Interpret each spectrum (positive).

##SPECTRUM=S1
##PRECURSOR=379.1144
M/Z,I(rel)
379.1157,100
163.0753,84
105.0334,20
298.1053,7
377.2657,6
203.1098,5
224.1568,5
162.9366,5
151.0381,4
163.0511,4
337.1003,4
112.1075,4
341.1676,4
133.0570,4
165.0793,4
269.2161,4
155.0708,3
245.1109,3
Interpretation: Ion formula probably C20H20NaO6+. Confidence 0.83. RT 5.9 min.
Peak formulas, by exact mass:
- 379.1157 = C20H20NaO6+ precursor
- 163.0753 = C10H11O2+
- 155.0708 = C8H11O3+
- 151.0381 = C8H7O3+
- 105.0334 = C7H5O+

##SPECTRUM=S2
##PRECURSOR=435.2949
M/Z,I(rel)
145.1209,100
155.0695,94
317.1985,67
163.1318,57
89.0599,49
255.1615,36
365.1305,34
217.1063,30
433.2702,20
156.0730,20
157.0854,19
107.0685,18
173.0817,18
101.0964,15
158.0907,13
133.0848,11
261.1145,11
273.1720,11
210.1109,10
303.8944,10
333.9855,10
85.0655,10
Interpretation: The ion is C22H43O8+. A better scan would help confirm this. RT 5.9 min.

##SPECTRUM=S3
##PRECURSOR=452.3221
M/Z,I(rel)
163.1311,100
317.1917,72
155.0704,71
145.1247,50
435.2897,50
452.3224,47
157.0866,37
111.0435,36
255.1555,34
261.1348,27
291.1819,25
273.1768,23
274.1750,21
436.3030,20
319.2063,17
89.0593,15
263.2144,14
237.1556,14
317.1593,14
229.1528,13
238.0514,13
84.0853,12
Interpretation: Ion formula probably C22H46NO8+. RT 5.9 min.

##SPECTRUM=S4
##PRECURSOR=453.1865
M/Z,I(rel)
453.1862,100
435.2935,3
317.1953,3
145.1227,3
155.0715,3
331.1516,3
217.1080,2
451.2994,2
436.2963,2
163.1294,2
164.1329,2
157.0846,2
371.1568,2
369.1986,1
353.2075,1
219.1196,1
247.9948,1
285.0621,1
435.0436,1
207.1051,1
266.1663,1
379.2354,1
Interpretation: Ion formula probably C24H30NaO7+. A better scan would help confirm this. RT 5.9 min.

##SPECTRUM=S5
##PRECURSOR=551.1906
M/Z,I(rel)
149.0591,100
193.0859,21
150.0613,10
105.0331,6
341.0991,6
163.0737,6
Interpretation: Likely formula C30H30O10 ([M+H]+, ion C30H31O10+). A better scan would help confirm this. Confidence 0.79. RT 5.9 min.
Peak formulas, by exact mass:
- 193.0859 = C11H13O3+
- 149.0591 = C9H9O2+
- 105.0331 = C7H5O+
Ranked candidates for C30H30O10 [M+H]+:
- O=C(OCCOCCOC(=O)c1ccccc1C(=O)OCCOCCOC(=O)c1ccccc1)c1ccccc1 (in silico) 0.14
- something else 0.86

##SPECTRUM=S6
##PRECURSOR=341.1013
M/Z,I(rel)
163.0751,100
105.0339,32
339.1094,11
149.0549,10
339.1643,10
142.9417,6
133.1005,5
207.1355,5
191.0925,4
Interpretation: Ion formula probably C19H17O6+. A better scan would help confirm this. Confidence 0.84. RT 5.9 min.
Peak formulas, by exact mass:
- 163.0751 = C10H11O2+ (C9H6O4 lost)
- 105.0339 = C7H5O+

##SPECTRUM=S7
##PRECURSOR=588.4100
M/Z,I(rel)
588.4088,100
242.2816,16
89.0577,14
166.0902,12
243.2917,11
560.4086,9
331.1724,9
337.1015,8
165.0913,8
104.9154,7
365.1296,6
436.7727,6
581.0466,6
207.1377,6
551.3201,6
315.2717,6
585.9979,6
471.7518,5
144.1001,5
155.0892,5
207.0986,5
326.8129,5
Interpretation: Ion formula probably C30H55N5NaO5+. Another ion of the same compound would help confirm this. RT 5.9 min.

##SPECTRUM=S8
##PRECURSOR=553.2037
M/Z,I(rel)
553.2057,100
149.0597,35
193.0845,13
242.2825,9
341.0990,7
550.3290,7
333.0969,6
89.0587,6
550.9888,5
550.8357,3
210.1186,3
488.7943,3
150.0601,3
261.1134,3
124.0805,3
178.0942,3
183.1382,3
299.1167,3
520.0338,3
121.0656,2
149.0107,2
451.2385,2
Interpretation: Ion formula probably C28H34NaO10+. Confidence 0.54. RT 5.9 min.
Peak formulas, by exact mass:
- 553.2057 = C28H34NaO10+ precursor
- 341.0990 = C17H18NaO6+
- 333.0969 = C17H17O7+
- 183.1382 = C11H19O2+
- 149.0597 = C9H9O2+
- 89.0587 = C4H9O2+

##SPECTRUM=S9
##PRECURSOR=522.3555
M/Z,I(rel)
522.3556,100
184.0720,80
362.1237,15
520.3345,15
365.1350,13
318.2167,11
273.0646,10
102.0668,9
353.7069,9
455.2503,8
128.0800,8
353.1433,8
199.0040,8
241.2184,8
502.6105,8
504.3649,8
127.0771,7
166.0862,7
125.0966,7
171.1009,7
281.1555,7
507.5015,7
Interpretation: Ion formula probably C26H53NO7P+. RT 5.9 min.

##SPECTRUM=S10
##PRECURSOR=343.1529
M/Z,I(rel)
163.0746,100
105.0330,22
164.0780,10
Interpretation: [M+H]+ of C20H22O5; probably Di(propylene glycol) dibenzoate, CC(COCC(C)OC(=O)c1ccccc1)OC(=O)c1ccccc1 or a near isomer. Confidence 0.84. RT 6.0 min.
Peak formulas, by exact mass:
- 163.0746 = C10H11O2+ (C10H12O3 lost)
- 105.0330 = C7H5O+
Ranked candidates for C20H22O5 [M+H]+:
- Di(propylene glycol) dibenzoate, CC(COCC(C)OC(=O)c1ccccc1)OC(=O)c1ccccc1 0.34
- 2-(2-benzoyloxypropoxy)propyl benzoate, CC(COC(=O)c1ccccc1)OCC(C)OC(=O)c1ccccc1 0.11
- 3-(3-benzoyloxypropoxy)propyl benzoate, O=C(OCCCOCCCOC(=O)c1ccccc1)c1ccccc1 0.10
- 2-(1-benzoyloxypropan-2-yloxy)propyl benzoate, CC(COC(=O)c1ccccc1)OC(C)COC(=O)c1ccccc1 0.09
- something else 0.36

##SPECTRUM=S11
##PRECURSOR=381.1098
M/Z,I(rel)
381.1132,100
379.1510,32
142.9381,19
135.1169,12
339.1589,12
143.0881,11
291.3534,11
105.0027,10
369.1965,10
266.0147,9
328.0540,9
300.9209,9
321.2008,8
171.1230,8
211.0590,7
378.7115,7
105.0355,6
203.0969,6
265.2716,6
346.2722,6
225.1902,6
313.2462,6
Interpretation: By mass alone: 171.1230 C7H15N4O+, 135.1169 C10H15+. RT 6.0 min.

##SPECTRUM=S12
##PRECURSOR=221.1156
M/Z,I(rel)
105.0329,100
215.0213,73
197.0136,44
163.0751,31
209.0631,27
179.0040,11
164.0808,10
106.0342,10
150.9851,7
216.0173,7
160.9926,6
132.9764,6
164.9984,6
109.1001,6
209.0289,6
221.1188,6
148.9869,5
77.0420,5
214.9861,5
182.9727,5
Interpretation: Likely formula C13H16O3 ([M+H]+, ion C13H17O3+). Some main peaks are unassigned, so the spectrum may be mixed. RT 6.0 min.

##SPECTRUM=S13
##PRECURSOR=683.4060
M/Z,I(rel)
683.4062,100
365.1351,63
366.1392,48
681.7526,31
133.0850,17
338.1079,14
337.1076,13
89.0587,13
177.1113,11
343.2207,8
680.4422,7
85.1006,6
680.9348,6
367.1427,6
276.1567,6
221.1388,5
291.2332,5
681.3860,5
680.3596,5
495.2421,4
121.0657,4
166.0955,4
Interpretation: By mass alone: 89.0587 C4H9O2+, 85.1006 C6H13+. RT 6.0 min.

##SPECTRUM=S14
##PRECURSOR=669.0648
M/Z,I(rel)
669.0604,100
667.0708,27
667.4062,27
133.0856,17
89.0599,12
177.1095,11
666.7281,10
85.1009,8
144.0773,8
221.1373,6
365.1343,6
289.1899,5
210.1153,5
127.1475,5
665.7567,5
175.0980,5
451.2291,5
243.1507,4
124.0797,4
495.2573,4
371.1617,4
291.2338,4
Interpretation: By mass alone: 127.1475 C9H19+, 89.0599 C4H9O2+, 85.1009 C6H13+. RT 6.0 min.

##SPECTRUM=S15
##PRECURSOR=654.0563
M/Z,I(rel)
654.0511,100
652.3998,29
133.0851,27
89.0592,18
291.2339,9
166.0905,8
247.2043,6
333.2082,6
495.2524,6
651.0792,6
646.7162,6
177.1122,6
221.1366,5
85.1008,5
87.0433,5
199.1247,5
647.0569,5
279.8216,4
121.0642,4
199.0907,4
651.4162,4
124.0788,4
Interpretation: By mass alone: 89.0592 C4H9O2+, 87.0433 C4H7O2+, 85.1008 C6H13+. RT 6.0 min.

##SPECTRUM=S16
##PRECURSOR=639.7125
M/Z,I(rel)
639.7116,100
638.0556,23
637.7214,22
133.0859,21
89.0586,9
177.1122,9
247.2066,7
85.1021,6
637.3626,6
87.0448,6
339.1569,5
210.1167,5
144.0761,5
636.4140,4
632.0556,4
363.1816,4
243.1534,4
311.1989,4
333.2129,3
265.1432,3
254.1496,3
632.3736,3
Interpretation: By mass alone: 144.0761 C5H10N3O2+, 133.0859 C6H13O3+, 87.0448 C4H7O2+. RT 6.0 min.

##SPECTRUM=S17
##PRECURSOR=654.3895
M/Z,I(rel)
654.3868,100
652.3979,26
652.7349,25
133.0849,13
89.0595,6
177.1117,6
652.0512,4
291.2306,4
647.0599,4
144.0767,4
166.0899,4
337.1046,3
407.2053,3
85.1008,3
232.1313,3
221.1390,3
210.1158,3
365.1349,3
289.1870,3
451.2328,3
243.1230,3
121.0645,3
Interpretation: By mass alone: 89.0595 C4H9O2+, 85.1008 C6H13+. RT 6.0 min.

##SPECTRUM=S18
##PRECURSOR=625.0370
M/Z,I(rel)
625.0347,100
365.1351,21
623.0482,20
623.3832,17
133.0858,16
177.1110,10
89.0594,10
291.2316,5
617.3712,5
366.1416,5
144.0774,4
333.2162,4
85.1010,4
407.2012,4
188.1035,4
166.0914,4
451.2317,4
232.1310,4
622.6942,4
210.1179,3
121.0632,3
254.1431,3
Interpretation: By mass alone: 89.0594 C4H9O2+, 85.1010 C6H13+. RT 6.0 min.

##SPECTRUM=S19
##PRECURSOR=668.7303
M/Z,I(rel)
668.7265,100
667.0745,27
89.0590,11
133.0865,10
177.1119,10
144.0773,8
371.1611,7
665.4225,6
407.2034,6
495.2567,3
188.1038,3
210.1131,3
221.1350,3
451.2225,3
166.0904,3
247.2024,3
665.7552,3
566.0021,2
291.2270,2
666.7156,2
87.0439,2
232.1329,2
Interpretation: By mass alone: 133.0865 C6H13O3+, 89.0590 C4H9O2+, 87.0439 C4H7O2+. RT 6.1 min.

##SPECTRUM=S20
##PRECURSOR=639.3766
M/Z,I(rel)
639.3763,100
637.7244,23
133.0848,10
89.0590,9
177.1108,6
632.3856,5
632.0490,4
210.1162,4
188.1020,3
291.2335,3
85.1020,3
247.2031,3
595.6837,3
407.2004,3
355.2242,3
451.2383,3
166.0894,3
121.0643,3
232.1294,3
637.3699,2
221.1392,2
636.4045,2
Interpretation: By mass alone: 89.0590 C4H9O2+, 85.1020 C6H13+. RT 6.1 min.

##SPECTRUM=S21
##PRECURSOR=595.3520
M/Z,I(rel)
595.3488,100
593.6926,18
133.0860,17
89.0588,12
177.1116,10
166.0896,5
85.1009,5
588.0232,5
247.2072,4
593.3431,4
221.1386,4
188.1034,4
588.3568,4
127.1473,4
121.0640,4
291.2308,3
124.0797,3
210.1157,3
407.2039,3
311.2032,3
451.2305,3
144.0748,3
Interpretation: By mass alone: 133.0860 C6H13O3+, 127.1473 C9H19+, 89.0588 C4H9O2+, 85.1009 C6H13+. RT 6.1 min.

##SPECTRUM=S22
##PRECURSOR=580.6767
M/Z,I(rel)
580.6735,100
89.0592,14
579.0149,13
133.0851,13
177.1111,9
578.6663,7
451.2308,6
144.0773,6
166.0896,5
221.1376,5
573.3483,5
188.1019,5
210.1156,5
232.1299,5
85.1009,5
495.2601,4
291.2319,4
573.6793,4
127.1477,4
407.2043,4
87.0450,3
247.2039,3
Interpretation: By mass alone: 127.1477 C9H19+, 89.0592 C4H9O2+, 85.1009 C6H13+. RT 6.1 min.

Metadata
Source: Homo sapiens
MS platform: maXis
Preparation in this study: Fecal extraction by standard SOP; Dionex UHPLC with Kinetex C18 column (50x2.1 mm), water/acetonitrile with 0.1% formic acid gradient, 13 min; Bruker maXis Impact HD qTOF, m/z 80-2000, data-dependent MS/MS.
Material: feces
Title: Danone fermentation study
Accession: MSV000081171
